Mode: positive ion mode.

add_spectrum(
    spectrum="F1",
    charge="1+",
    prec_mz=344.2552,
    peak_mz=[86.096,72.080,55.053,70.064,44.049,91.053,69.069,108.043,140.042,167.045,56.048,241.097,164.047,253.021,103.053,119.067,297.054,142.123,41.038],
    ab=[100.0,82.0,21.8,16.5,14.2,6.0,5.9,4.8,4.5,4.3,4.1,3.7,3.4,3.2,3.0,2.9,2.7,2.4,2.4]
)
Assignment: [M+H]+ of C17H33N3O4; a weak lead is Val-Leu-Ile, CCC(C)C(NC(=O)C(CC(C)C)NC(=O)C(N)C(C)C)C(=O)O or something close to it. Likely class: Polypeptides. Estimated probability 0.51. It comes off at 3.0 min.
Fragment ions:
- 44.049 C2H6N+
- 55.053 C4H7+
- 69.069 C5H9+
- 70.064 C4H8N+
- 72.080 C4H10N+
- 86.096 C5H12N+
- 91.053 C7H7+
- 108.043 C6H6NO+
- 167.045 C7H7N2O3+

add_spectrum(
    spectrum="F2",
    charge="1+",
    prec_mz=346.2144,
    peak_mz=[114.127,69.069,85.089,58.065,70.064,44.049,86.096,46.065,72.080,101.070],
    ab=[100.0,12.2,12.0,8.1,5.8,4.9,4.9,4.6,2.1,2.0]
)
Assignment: Candidate ion formulas, none certain: C19H28N3O3+ (97% of fragment height). If right, neutral C19H27N3O3, [M+H]+. Assuming C19H28N3O3+: fragments: 114.127 C7H16N+, 86.096 C5H12N+, 70.064 C4H8N+, 69.069 C5H9+, 58.065 C3H8N+, 46.065 C2H8N+, 44.049 C2H6N+. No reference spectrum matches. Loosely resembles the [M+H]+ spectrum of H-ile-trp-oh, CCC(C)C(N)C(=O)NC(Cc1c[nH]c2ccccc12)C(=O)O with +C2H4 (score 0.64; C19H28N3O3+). It comes off at 3.2 min.

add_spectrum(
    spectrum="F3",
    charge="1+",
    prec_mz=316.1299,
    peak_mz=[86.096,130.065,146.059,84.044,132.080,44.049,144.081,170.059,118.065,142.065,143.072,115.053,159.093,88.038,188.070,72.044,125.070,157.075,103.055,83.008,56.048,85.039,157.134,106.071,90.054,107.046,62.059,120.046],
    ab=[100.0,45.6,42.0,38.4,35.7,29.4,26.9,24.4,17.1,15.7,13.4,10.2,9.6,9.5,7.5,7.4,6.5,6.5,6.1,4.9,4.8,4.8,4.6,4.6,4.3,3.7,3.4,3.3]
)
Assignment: Tentative composition C16H18N3O4+. Estimated probability 0.55. It comes off at 3.2 min.
Fragment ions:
- 44.049 C2H6N+
- 72.044 C3H6NO+
- 84.044 C4H6NO+
- 85.039 C3H5N2O+
- 86.096 C5H12N+
- 118.065 C8H8N+
- 125.070 C6H9N2O+
- 130.065 C9H8N+
- 132.080 C9H10N+
- 142.065 C10H8N+
- 143.072 C10H9N+•
- 144.081 C10H10N+
- 146.059 C9H8NO+
- 157.075 C10H9N2+
- 170.059 C11H8NO+
- 188.070 C11H10NO2+

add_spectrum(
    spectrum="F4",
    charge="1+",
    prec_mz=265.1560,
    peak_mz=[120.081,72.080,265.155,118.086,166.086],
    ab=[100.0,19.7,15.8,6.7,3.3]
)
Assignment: [M+H]+ of C14H20N2O3; a weak lead is Phenylalanylvaline, CC(C)C(NC(=O)C(N)Cc1ccccc1)C(=O)O or something close to it. Estimated probability 0.58. It comes off at 3.1 min.
Fragment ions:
- 72.080 C4H10N+
- 118.086 C5H12NO2+
- 120.081 C8H10N+
- 265.155 precursor
Possible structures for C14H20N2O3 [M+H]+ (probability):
- Phenylalanylvaline, CC(C)C(NC(=O)C(N)Cc1ccccc1)C(=O)O, p=0.58
- none of these, p=0.42

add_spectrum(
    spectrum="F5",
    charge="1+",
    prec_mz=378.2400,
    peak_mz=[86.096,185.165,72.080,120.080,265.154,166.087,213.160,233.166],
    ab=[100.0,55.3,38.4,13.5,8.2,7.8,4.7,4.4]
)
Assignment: [M+H]+ of C20H31N3O4; a weak lead is Val-Ile-Phe, CCC(C)C(NC(=O)C(N)C(C)C)C(=O)NC(Cc1ccccc1)C(=O)O or something close to it. Estimated probability 0.52. It comes off at 3.3 min.
Fragment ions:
- 72.080 C4H10N+
- 86.096 C5H12N+
- 120.080 C8H10N+
- 185.165 C10H21N2O+
- 213.160 C11H21N2O2+
- 265.154 C14H21N2O3+
Possible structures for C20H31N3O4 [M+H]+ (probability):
- Val-Leu-Phe, CC(C)CC(NC(=O)C(N)C(C)C)C(=O)NC(Cc1ccccc1)C(=O)O, p=0.19
- Val-Ile-Phe, CCC(C)C(NC(=O)C(N)C(C)C)C(=O)NC(Cc1ccccc1)C(=O)O, p=0.08
- none of these, p=0.73

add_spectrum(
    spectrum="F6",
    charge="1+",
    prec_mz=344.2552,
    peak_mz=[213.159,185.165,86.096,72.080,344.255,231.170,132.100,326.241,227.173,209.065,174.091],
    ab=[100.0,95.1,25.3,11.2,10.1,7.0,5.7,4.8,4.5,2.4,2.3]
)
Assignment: [M+H]+ of C17H33N3O4; a weak lead is Ile-Val-Leu, CCC(C)C(N)C(=O)NC(C(=O)NC(CC(C)C)C(=O)O)C(C)C or something close to it. Estimated probability 0.51. It comes off at 3.1 min.
Fragment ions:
- 72.080 C4H10N+
- 86.096 C5H12N+
- 185.165 C10H21N2O+
- 213.159 C11H21N2O2+
- 231.170 C11H23N2O3+
- 344.255 precursor

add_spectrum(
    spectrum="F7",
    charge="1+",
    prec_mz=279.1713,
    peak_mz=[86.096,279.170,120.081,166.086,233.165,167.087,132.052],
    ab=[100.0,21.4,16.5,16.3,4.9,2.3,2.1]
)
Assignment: [M+H]+ of C15H22N2O3; a weak lead is H-Leu-Phe-OH, CC(C)CC(N)C(=O)NC(Cc1ccccc1)C(=O)O or something close to it. Likely class: Carboxylic acids and derivatives. Estimated probability 0.52. It comes off at 3.0 min.
Fragment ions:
- 86.096 C5H12N+
- 120.081 C8H10N+
- 166.086 C9H12NO2+
- 233.165 C14H21N2O+ (loss of CH2O2)
- 279.170 precursor
Possible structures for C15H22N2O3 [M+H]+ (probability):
- H-Leu-Phe-OH, CC(C)CC(N)C(=O)NC(Cc1ccccc1)C(=O)O, p=0.52
- H-Ile-Phe, CCC(C)C(N)C(=O)NC(Cc1ccccc1)C(=O)O, p=0.06
- none of these, p=0.42

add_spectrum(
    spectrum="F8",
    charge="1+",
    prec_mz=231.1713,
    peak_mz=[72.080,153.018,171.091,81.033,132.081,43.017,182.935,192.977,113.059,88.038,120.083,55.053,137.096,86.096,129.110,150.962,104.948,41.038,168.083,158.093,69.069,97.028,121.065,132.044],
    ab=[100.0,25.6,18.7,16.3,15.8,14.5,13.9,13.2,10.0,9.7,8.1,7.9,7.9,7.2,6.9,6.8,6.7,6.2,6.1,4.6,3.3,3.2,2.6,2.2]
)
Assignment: Ion C11H23N2O3+, likely [M+H]+ of C11H22N2O3; structure open. Likely class: Carboxylic acids and derivatives. Estimated probability 0.85. It comes off at 3.4 min.
Fragment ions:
- 41.038 C3H5+
- 43.017 C2H3O+
- 55.053 C4H7+
- 72.080 C4H10N+
- 81.033 C5H5O+
- 86.096 C5H12N+
- 113.059 C6H9O2+
- 132.081 C9H10N+ (loss of C2H13NO3)
- 137.096 C9H13O+ (loss of C2H10N2O2)
Possible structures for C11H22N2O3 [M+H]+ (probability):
- Valylleucine, CC(C)CC(NC(=O)C(N)C(C)C)C(=O)O, p=0.11
- ValylIsoleucine, CCC(C)C(NC(=O)C(N)C(C)C)C(=O)O, p=0.07
- none of these, p=0.82

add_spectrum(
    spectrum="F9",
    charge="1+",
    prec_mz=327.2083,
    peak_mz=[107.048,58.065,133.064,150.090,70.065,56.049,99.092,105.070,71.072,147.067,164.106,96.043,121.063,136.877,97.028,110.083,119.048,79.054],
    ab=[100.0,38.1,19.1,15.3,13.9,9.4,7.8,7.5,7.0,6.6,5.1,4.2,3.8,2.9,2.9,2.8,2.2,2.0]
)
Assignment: Tentatively CN1CC(Cc2ccc(O)cc2)N(C)CC1Cc1ccc(O)cc1 (C20H26N2O2, [M+H]+). Estimated probability 0.61. It comes off at 3.0 min.
Fragment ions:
- 56.049 C3H6N+
- 58.065 C3H8N+
- 70.065 C4H8N+
- 96.043 C5H6NO+
- 99.092 C5H11N2+
- 105.070 C8H9+
- 107.048 C7H7O+
- 133.064 C9H9O+
- 150.090 C9H12NO+
- 164.106 C10H14NO+
Possible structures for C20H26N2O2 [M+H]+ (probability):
- CN1CC(Cc2ccc(O)cc2)N(C)CC1Cc1ccc(O)cc1, p=0.61
- none of these, p=0.39

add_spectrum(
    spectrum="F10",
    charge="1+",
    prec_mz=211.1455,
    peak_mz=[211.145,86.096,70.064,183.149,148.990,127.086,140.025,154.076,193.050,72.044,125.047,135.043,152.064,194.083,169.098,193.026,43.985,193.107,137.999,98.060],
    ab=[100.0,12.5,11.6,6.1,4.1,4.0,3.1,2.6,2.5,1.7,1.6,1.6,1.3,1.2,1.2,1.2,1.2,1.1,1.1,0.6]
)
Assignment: [M+H]+ of C11H18N2O2; a weak lead is Cyclo(proline-leucine), CC(C)CC1NC(=O)C2CCCN2C1=O or something close to it. Estimated probability 0.57. It comes off at 3.3 min.
Fragment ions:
- 70.064 C4H8N+
- 72.044 C3H6NO+
- 86.096 C5H12N+
- 98.060 C5H8NO+
- 125.047 C6H7NO2+•
- 127.086 C6H11N2O+ (loss of C5H8O)
- 183.149 C10H19N2O+ (loss of CO)
- 211.145 precursor
Possible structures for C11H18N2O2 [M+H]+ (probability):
- Cyclo(proline-leucine), CC(C)CC1NC(=O)C2CCCN2C1=O, p=0.33
- none of these, p=0.67

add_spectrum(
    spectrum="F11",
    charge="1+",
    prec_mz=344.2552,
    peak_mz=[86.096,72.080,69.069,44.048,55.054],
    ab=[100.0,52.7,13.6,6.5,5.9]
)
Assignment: [M+H]+ of C17H33N3O4; a weak lead is Val-Leu-Ile, CCC(C)C(NC(=O)C(CC(C)C)NC(=O)C(N)C(C)C)C(=O)O or something close to it. Likely class: Polypeptides. Estimated probability 0.51. It comes off at 3.0 min.
Fragment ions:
- 55.054 C4H7+
- 69.069 C5H9+
- 72.080 C4H10N+
- 86.096 C5H12N+

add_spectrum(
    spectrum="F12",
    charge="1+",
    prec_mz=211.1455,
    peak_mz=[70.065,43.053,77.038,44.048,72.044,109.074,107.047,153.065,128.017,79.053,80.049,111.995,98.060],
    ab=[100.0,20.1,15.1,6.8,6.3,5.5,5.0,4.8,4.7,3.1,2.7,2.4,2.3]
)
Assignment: [M+H]+ of C11H18N2O2; a weak lead is Cyclo(proline-leucine), CC(C)CC1NC(=O)C2CCCN2C1=O or something close to it. Estimated probability 0.63. It comes off at 3.3 min.
Fragment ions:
- 43.053 C3H7+
- 70.065 C4H8N+
- 72.044 C3H6NO+
- 77.038 C6H5+
- 153.065 C7H9N2O2+ (loss of C4H10)
Possible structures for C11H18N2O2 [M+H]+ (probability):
- Cyclo(proline-leucine), CC(C)CC1NC(=O)C2CCCN2C1=O, p=0.63
- CC(C)C1C(=O)N2CCCC2C(=O)N1C, p=0.04
- none of these, p=0.33

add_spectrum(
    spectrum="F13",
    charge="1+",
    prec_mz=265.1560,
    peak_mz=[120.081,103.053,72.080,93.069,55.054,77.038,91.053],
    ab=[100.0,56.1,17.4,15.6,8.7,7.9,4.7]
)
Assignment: [M+H]+ of C14H20N2O3; a weak lead is Phenylalanylvaline, CC(C)C(NC(=O)C(N)Cc1ccccc1)C(=O)O or something close to it. Likely class: Carboxylic acids and derivatives. Estimated probability 0.58. It comes off at 3.1 min.
Fragment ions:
- 55.054 C4H7+
- 72.080 C4H10N+
- 77.038 C6H5+
- 91.053 C7H7+
- 93.069 C7H9+
- 103.053 C8H7+
- 120.081 C8H10N+
Possible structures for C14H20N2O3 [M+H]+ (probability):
- Phenylalanylvaline, CC(C)C(NC(=O)C(N)Cc1ccccc1)C(=O)O, p=0.58
- none of these, p=0.42

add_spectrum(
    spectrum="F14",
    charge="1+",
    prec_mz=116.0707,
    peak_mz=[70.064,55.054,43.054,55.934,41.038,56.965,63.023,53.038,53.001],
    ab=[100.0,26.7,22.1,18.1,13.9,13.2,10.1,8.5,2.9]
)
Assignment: [M+H]+ of C5H9NO2, probably Proline, O=C(O)C1CCCN1. Estimated probability 0.82. It comes off at 3.2 min.
Fragment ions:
- 41.038 C3H5+ (loss of C2H5NO2)
- 43.054 C3H7+ (loss of C2H3NO2)
- 53.038 C4H5+ (loss of CH5NO2)
- 55.054 C4H7+ (loss of CH3NO2)
- 63.023 C5H3+ (loss of 2 H2O + NH3)
- 70.064 C4H8N+ pyrrolinium (proline/pyrrolidine immonium)
Possible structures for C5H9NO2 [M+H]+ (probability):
- Proline, O=C(O)C1CCCN1, p=0.82
- none of these, p=0.18

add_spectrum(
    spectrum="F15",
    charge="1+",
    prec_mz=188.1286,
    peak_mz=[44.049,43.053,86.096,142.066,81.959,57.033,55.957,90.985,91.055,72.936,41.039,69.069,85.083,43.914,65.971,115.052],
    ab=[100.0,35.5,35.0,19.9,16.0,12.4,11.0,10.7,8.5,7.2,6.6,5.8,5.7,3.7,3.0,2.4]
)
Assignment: Ion C9H18NO3+, likely [M+H]+ of C9H17NO3; structure open. Estimated probability 0.85. It comes off at 3.4 min.
Fragment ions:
- 41.039 C3H5+
- 43.053 C3H7+
- 44.049 C2H6N+
- 57.033 C3H5O+
- 69.069 C5H9+
- 86.096 C5H12N+

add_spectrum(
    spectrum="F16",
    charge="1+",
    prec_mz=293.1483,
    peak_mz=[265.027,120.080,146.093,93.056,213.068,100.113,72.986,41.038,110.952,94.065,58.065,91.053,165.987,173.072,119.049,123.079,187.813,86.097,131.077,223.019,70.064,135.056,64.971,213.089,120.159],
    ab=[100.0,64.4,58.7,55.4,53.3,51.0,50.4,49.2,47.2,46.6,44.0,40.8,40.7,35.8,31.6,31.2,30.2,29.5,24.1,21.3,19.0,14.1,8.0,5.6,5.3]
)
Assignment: The ion is C13H22N2NaO4+. A better scan would help confirm this. It comes off at 3.1 min.

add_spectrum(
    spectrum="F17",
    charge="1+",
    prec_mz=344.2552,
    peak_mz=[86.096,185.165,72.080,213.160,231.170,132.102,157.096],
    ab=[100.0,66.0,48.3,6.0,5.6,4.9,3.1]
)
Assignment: [M+H]+ of C17H33N3O4; a weak lead is Val-Leu-Ile, CCC(C)C(NC(=O)C(CC(C)C)NC(=O)C(N)C(C)C)C(=O)O or something close to it. Likely class: Polypeptides. Estimated probability 0.52. It comes off at 3.1 min.
Fragment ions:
- 72.080 C4H10N+
- 86.096 C5H12N+
- 132.102 C6H14NO2+
- 185.165 C10H21N2O+
- 213.160 C11H21N2O2+
- 231.170 C11H23N2O3+
Possible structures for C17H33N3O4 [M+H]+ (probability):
- Val-Ile-Ile, CCC(C)C(NC(=O)C(NC(=O)C(N)C(C)C)C(C)CC)C(=O)O, p=0.06
- Val-Ile-Leu, CCC(C)C(NC(=O)C(N)C(C)C)C(=O)NC(CC(C)C)C(=O)O, p=0.04
- Val-Leu-Ile, CCC(C)C(NC(=O)C(CC(C)C)NC(=O)C(N)C(C)C)C(=O)O, p=0.03
- none of these, p=0.87

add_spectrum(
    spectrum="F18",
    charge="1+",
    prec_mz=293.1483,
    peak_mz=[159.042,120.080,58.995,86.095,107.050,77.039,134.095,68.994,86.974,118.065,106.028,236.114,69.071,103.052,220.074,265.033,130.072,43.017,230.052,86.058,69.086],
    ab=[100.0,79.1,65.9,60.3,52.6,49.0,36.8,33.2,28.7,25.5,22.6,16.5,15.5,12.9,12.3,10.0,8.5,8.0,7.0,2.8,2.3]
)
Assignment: Ion C13H22N2NaO4+, likely [M+Na]+ of C13H22N2O4; structure open. A better scan would help confirm this. Estimated probability 0.92. It comes off at 3.2 min.
Fragment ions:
- 68.994 CH2NaO2+
- 69.071 C5H9+
- 77.039 C6H5+
- 106.028 C6H4NO+
- 107.050 C7H7O+
- 118.065 C8H8N+
- 120.080 C8H10N+
- 134.095 C9H12N+
- 159.042 C8H8NaO2+

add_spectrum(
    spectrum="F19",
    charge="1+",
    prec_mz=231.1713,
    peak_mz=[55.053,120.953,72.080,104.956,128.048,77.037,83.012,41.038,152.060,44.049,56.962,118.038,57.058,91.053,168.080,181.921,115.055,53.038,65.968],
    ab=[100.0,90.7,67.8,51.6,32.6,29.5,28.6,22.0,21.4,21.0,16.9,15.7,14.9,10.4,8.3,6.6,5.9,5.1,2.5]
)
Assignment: Ion C11H23N2O3+, likely [M+H]+ of C11H22N2O3; structure open. It comes off at 3.4 min.

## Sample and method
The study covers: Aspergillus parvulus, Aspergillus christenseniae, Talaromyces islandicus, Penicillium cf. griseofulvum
MS platform: 6545 Q-TOF LC/MS
Title: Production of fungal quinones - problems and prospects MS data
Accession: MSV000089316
